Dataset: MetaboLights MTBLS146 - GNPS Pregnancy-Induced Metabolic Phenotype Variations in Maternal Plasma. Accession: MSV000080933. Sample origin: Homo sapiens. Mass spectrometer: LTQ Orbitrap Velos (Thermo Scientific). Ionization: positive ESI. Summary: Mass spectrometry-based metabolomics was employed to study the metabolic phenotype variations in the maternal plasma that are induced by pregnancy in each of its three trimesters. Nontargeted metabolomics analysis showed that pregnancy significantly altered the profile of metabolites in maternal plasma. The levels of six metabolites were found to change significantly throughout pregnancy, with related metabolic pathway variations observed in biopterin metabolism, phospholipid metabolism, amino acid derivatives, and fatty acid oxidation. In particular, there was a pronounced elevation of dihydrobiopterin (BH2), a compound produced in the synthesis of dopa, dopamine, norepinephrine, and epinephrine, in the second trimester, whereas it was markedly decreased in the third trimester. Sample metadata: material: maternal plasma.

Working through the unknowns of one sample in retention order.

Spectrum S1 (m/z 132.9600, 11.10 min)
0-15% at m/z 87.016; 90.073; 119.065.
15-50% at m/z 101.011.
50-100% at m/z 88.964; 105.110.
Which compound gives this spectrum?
Likely inorganic or metal-containing ion. A better scan would help confirm this.

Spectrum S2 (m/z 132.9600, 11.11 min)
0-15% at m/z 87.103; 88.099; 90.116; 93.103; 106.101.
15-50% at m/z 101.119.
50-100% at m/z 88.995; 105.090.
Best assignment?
Likely inorganic or metal-containing ion. A better scan would help confirm this.

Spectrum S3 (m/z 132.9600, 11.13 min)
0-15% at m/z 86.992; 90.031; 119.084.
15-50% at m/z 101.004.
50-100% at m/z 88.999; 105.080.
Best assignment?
Likely inorganic or metal-containing ion. A better scan would help confirm this.

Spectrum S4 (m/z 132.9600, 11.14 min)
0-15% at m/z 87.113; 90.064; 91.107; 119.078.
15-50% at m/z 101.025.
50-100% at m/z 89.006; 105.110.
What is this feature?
Likely inorganic or metal-containing ion. A better scan would help confirm this.

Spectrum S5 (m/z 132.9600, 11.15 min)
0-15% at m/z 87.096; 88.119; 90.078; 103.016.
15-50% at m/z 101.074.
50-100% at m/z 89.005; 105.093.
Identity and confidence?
Likely inorganic or metal-containing ion. A better scan would help confirm this.

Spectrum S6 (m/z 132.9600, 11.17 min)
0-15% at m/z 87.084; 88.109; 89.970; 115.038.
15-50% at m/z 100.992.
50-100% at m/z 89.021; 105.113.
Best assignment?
Likely inorganic or metal-containing ion. A better scan would help confirm this.

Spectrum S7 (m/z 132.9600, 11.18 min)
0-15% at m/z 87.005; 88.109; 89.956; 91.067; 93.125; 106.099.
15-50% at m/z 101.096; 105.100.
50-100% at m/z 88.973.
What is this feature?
Likely inorganic or metal-containing ion. A better scan would help confirm this.

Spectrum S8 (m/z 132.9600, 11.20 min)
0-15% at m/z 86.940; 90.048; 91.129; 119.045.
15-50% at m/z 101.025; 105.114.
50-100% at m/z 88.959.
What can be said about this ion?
Likely inorganic or metal-containing ion. A better scan would help confirm this.

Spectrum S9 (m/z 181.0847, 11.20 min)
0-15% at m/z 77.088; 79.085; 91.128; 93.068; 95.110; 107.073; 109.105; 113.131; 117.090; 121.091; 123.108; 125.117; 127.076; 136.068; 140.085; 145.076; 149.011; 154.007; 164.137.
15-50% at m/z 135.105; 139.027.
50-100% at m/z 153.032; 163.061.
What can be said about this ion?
Ion formula probably C10H13O3+. A better scan would help confirm this. Some main peaks are unassigned, so the spectrum may be mixed.

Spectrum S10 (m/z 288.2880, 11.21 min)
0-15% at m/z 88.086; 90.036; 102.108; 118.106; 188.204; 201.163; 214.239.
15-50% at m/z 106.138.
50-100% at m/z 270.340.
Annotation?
Ion formula probably C17H38NO2+. A better scan would help confirm this. Some main peaks are unassigned, so the spectrum may be mixed.

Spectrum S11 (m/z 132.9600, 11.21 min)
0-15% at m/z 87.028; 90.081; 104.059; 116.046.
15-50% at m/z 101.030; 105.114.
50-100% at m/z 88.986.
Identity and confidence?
Likely inorganic or metal-containing ion. A better scan would help confirm this.

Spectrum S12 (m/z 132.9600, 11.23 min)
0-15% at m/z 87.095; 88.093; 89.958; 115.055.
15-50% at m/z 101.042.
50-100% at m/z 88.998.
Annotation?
Likely inorganic or metal-containing ion. A better scan would help confirm this.

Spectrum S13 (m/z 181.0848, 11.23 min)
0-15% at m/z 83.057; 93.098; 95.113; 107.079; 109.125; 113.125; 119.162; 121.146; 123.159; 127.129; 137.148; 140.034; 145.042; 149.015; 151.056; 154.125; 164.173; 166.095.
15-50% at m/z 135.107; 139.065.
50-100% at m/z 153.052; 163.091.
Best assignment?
Ion formula probably C10H13O3+. A better scan would help confirm this. Some main peaks are unassigned, so the spectrum may be mixed.

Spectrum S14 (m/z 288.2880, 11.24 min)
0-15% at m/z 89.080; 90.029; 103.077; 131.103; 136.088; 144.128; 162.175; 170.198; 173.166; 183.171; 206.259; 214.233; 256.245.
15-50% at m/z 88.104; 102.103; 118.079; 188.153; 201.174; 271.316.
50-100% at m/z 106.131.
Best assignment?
Ion formula probably C17H38NO2+. A better scan would help confirm this. Some main peaks are unassigned, so the spectrum may be mixed.

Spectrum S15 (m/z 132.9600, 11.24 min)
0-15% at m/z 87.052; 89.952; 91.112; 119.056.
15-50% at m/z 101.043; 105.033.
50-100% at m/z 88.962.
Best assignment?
Likely inorganic or metal-containing ion. A better scan would help confirm this.

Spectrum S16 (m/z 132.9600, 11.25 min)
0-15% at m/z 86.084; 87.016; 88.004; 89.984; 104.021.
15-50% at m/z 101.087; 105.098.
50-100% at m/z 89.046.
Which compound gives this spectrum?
Likely inorganic or metal-containing ion. A better scan would help confirm this.

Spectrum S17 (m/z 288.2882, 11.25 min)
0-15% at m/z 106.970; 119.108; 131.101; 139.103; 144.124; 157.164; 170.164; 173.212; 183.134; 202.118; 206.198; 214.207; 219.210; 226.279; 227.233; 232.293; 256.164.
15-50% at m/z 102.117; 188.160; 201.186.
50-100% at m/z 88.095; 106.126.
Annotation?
Ion formula probably C17H38NO2+. A better scan would help confirm this. Some main peaks are unassigned, so the spectrum may be mixed.

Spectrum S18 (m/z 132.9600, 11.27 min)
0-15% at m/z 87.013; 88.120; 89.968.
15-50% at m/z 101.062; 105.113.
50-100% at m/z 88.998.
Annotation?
Likely inorganic or metal-containing ion. A better scan would help confirm this.

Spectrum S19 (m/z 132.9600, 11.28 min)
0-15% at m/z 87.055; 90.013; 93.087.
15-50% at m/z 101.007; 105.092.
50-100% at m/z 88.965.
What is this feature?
Likely inorganic or metal-containing ion. A better scan would help confirm this.
